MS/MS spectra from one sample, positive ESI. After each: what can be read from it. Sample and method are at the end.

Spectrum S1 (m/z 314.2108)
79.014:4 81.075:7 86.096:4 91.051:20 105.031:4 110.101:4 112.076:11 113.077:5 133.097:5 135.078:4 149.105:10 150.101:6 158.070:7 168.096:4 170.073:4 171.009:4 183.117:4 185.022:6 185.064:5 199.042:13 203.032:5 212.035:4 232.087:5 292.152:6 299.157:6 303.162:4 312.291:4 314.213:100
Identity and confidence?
Fragments: 183.117 C14H15+, 112.076 C6H10NO+, 86.096 C5H12N+. Tentative composition C20H28NO2+. Elutes at 5.3 min.

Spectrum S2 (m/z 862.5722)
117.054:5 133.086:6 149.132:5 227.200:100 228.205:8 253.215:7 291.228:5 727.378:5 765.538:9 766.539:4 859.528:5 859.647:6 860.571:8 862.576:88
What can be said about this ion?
Fragments with one fitting formula: 133.086 C6H13O3+, 117.054 C5H9O3+. No confident formula. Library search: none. Elutes at 6.6 min.

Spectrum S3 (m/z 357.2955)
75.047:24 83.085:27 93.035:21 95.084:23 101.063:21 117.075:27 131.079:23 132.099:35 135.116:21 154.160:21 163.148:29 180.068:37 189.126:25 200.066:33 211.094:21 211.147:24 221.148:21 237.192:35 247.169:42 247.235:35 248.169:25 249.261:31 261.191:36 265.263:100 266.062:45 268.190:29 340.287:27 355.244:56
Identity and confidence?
Fragments with one fitting formula: 135.116 C10H15+, 83.085 C6H11+. No confident formula. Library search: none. Elutes at 7.2 min.

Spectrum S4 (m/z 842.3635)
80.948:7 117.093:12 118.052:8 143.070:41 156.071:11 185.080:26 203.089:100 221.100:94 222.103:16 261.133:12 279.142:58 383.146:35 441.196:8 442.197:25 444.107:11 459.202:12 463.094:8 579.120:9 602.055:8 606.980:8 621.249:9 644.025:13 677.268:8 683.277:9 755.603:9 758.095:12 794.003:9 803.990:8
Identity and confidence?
Tentative composition C33H61O24+. What was isolated is the M+1 isotope of that ion. Elutes at 1.8 min.

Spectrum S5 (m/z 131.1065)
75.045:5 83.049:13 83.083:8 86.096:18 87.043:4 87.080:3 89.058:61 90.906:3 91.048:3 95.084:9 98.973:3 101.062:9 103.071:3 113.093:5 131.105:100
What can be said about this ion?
Mass differences fit C3H6 to 89.058. Fragments with one fitting formula: 87.080 C5H11O+, 86.096 C5H12N+. No confident formula. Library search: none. Elutes at 4.1 min.

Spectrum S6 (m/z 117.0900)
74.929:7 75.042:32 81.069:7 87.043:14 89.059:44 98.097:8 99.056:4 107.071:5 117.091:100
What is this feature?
Mass differences fit C2H4 to 89.059, 2 H2O to 81.069, C3H6 to 75.042. Fragments with one fitting formula: 89.059 C4H9O2+, 87.043 C4H7O2+. No confident formula. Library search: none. Elutes at 3.4 min.

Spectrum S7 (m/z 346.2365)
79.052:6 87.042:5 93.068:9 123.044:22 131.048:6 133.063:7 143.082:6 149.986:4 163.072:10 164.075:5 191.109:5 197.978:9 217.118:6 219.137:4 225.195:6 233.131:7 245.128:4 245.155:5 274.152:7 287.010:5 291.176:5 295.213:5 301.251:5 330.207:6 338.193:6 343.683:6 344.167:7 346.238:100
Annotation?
Peaks explained: 330.207 C20H28NO3+, 233.131 C18H17+, 219.137 C14H19O2+, 131.048 C9H7O+, 123.044 C7H7O2+. Tentative composition C21H32NO3+. Elutes at 5.2 min.

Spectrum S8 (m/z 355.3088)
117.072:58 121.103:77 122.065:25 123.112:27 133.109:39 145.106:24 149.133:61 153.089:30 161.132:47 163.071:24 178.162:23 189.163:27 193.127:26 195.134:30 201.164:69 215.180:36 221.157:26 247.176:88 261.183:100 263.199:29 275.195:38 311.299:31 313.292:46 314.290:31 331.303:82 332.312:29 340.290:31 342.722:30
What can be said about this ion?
Fragments with one fitting formula: 161.132 C12H17+. No confident formula. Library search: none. Elutes at 8.1 min.

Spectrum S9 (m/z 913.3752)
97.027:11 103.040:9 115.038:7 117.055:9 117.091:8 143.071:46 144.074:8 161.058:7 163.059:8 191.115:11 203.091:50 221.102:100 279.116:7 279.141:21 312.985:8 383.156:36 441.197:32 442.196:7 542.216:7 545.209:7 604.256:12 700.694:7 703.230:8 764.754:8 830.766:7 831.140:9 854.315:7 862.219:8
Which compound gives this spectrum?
Fragments with one fitting formula: 143.071 C7H11O3+, 117.091 C6H13O2+, 115.038 C5H7O3+. No confident formula. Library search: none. Elutes at 2.2 min.

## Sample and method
Sample origin: Homo sapiens
Instrument: maXis impact HD
Study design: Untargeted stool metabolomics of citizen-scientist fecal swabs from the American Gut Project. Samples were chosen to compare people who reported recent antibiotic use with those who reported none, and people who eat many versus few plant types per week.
Extract: 90% ethanol-water
Material: stool (fecal swab)
Method: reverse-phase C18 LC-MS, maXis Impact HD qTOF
Title: American Gut Phase 1 - Metabolomics
Accession: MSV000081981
